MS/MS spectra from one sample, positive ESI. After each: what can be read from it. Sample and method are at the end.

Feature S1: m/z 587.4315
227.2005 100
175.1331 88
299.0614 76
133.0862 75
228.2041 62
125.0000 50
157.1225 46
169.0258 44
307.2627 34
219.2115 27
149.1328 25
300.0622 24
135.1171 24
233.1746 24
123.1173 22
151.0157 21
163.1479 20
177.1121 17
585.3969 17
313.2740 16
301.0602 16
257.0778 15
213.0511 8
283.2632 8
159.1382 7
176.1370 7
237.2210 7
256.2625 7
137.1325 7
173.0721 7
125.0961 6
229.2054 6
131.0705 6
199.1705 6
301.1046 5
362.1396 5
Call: By mass alone: 149.1328 C11H17+, 137.1325 C10H17+, 135.1171 C10H15+, 123.1173 C9H15+. Retention 2188 s.

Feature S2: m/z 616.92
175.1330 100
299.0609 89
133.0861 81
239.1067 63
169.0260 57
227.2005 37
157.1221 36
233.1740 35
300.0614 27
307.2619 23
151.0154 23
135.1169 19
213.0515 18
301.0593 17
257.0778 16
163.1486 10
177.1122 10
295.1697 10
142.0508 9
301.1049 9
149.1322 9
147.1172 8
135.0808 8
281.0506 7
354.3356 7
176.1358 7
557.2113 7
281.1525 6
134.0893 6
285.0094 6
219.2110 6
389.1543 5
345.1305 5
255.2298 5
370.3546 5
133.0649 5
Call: By mass alone: 163.1486 C12H19+, 147.1172 C11H15+, 142.0508 C6H8NO3+, 135.1169 C10H15+, 135.0808 C9H11O+. Retention 2188 s.

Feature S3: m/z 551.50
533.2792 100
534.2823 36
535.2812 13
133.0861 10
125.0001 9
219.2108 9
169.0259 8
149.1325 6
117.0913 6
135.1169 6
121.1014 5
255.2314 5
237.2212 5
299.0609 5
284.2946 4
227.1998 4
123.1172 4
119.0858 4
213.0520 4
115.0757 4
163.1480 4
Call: By mass alone: 149.1325 C11H17+, 135.1169 C10H15+, 121.1014 C9H13+, 117.0913 C6H13O2+. Retention 2188 s.

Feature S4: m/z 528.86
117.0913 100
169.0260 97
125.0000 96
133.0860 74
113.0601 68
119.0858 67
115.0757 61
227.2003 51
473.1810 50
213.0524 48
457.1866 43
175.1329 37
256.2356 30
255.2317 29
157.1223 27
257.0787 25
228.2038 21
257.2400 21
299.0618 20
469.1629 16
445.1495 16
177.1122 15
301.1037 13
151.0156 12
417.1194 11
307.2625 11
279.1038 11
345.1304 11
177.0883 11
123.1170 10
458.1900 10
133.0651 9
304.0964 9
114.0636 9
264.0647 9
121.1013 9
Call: By mass alone: 123.1170 C9H15+, 121.1013 C9H13+, 119.0858 C9H11+, 117.0913 C6H13O2+, 115.0757 C6H11O2+, 113.0601 C6H9O2+. Retention 2188 s.

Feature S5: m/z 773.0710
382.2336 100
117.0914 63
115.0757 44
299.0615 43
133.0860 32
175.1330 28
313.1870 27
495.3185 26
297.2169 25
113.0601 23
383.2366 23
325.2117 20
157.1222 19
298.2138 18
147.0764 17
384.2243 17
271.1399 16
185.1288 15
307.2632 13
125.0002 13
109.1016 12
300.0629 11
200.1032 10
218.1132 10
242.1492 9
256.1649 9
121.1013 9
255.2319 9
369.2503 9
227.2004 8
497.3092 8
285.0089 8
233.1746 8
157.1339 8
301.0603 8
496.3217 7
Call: By mass alone: 147.0764 C5H11N2O3+, 121.1013 C9H13+, 117.0914 C6H13O2+, 115.0757 C6H11O2+, 113.0601 C6H9O2+, 109.1016 C8H13+. Retention 2190 s.

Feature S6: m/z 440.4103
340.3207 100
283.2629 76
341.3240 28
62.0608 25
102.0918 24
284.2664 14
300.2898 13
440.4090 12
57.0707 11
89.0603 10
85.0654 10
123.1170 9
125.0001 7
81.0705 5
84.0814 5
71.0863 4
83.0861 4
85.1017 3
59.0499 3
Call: By mass alone: 123.1170 C9H15+, 102.0918 C5H12NO+, 89.0603 C4H9O2+, 85.0654 C5H9O+, 81.0705 C6H9+, 62.0608 C2H8NO+, 57.0707 C4H9+. Retention 2190 s.

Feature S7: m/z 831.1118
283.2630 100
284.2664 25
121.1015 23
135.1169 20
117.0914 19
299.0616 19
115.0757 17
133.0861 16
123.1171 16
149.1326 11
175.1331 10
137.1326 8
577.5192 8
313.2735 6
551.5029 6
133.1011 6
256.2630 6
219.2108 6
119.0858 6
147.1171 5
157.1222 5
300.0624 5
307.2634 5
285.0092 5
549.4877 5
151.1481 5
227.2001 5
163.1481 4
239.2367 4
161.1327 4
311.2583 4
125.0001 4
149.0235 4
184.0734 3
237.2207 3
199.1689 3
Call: By mass alone: 149.1326 C11H17+, 147.1171 C11H15+, 137.1326 C10H17+, 135.1169 C10H15+, 123.1171 C9H15+, 121.1015 C9H13+, 119.0858 C9H11+, 117.0914 C6H13O2+, 115.0757 C6H11O2+. Retention 2191 s.

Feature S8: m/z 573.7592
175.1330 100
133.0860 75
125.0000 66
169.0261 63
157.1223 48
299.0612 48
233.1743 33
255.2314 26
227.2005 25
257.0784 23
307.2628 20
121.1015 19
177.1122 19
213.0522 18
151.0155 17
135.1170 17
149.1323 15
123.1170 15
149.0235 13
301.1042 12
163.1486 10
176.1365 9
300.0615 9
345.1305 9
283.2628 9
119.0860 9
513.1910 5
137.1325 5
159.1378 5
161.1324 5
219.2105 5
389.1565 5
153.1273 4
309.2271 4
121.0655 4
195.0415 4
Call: By mass alone: 163.1486 C12H19+, 137.1325 C10H17+, 135.1170 C10H15+, 123.1170 C9H15+, 121.1015 C9H13+, 119.0860 C9H11+. Retention 2191 s.

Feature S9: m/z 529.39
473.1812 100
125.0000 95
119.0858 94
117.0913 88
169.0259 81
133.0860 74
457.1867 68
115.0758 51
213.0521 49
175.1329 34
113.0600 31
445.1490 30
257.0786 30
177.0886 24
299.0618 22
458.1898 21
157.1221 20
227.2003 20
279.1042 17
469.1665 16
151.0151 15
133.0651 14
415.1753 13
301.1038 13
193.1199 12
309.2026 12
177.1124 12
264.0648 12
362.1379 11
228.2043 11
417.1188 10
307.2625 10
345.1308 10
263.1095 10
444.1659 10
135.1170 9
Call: By mass alone: 135.1170 C10H15+, 119.0858 C9H11+, 117.0913 C6H13O2+, 115.0758 C6H11O2+, 113.0600 C6H9O2+. Retention 2192 s.

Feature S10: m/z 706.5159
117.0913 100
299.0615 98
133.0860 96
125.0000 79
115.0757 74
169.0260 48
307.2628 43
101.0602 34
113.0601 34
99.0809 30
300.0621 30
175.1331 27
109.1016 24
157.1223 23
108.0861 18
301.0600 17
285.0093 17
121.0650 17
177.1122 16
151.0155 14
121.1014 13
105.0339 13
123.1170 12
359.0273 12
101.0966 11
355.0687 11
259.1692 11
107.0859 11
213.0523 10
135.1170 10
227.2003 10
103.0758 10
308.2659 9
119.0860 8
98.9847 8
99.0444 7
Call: By mass alone: 135.1170 C10H15+, 123.1170 C9H15+, 121.1014 C9H13+, 121.0650 C8H9O+, 119.0860 C9H11+, 117.0913 C6H13O2+, 115.0757 C6H11O2+, 113.0601 C6H9O2+, 109.1016 C8H13+, 107.0859 C8H11+, 103.0758 C5H11O2+, 101.0966 C6H13O+, 101.0602 C5H9O2+, 99.0809 C6H11O+, 99.0444 C5H7O2+. Retention 2193 s.

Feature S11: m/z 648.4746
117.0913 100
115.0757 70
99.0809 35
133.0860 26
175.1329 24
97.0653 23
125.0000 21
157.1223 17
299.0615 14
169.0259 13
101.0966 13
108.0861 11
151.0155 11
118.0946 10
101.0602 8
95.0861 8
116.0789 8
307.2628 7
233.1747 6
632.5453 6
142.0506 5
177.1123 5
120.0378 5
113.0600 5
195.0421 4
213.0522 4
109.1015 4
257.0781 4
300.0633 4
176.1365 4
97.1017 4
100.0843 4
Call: By mass alone: 142.0506 C6H8NO3+, 117.0913 C6H13O2+, 115.0757 C6H11O2+, 101.0966 C6H13O+, 101.0602 C5H9O2+, 99.0809 C6H11O+, 97.0653 C6H9O+, 95.0861 C7H11+. Retention 2193 s.

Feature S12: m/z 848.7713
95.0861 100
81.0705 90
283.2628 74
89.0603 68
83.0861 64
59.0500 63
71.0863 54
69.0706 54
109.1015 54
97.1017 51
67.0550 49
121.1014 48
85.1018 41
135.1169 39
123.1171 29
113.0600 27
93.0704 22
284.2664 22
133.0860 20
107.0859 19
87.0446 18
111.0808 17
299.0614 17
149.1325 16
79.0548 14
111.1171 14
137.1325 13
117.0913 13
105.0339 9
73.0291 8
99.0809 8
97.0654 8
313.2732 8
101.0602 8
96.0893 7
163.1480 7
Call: By mass alone: 149.1325 C11H17+, 137.1325 C10H17+, 135.1169 C10H15+, 123.1171 C9H15+, 121.1014 C9H13+, 117.0913 C6H13O2+, 113.0600 C6H9O2+, 111.1171 C8H15+, 111.0808 C7H11O+, 109.1015 C8H13+, 107.0859 C8H11+, 101.0602 C5H9O2+, 99.0809 C6H11O+, 97.1017 C7H13+, 97.0654 C6H9O+, 95.0861 C7H11+, 93.0704 C7H9+, 89.0603 C4H9O2+, 87.0446 C4H7O2+, 85.1018 C6H13+, 83.0861 C6H11+, 81.0705 C6H9+, 79.0548 C6H7+, 73.0291 C3H5O2+, 71.0863 C5H11+, 69.0706 C5H9+, 67.0550 C5H7+, 59.0500 C3H7O+. Retention 2193 s.

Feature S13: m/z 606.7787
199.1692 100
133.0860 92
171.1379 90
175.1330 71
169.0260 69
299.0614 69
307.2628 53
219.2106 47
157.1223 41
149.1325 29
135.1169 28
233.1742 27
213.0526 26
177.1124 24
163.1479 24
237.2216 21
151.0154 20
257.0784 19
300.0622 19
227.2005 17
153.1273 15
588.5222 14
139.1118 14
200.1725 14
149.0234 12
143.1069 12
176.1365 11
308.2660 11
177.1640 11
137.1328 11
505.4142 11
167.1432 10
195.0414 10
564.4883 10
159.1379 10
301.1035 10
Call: By mass alone: 149.1325 C11H17+, 137.1328 C10H17+, 135.1169 C10H15+. Retention 2194 s.

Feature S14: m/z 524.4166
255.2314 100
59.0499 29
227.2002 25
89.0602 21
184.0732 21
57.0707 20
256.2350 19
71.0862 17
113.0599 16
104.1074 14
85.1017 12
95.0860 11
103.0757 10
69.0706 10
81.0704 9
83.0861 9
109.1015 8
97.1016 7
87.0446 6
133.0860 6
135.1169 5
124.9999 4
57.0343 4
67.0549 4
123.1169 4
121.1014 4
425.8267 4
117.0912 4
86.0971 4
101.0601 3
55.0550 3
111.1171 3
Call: By mass alone: 113.0599 C6H9O2+, 109.1015 C8H13+, 104.1074 C5H14NO+, 103.0757 C5H11O2+, 97.1016 C7H13+, 95.0860 C7H11+, 89.0602 C4H9O2+, 87.0446 C4H7O2+, 85.1017 C6H13+, 83.0861 C6H11+, 81.0704 C6H9+, 71.0862 C5H11+, 69.0706 C5H9+, 59.0499 C3H7O+, 57.0707 C4H9+. Retention 2194 s.

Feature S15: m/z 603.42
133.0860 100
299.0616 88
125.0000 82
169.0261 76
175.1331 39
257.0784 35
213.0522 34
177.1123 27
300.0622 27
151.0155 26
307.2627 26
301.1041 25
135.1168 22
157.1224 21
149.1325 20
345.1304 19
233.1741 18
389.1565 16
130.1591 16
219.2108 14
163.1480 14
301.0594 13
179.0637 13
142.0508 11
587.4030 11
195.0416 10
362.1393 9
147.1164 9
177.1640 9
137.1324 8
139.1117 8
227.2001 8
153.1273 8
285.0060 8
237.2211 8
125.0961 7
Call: By mass alone: 149.1325 C11H17+, 142.0508 C6H8NO3+, 137.1324 C10H17+, 135.1168 C10H15+, 130.1591 C8H20N+. Retention 2194 s.

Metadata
Organism or sample type: Theonella swinhoei
Instrument: Q Exactive
Preparation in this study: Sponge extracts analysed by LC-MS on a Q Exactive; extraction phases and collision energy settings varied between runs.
Dataset: Theonella swinhoei (white chemotype)
